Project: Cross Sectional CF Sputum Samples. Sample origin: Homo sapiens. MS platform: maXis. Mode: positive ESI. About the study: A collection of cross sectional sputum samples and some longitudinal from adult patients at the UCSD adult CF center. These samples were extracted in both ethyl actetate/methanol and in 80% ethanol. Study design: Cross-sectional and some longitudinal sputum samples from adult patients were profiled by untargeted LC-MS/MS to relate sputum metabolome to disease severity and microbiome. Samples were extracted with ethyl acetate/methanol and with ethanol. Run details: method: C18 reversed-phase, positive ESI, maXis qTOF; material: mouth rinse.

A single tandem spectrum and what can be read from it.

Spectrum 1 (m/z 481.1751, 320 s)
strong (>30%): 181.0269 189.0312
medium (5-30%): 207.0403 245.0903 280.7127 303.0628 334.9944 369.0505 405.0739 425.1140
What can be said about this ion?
Losses from the precursor: C4H8 to 425.1140.
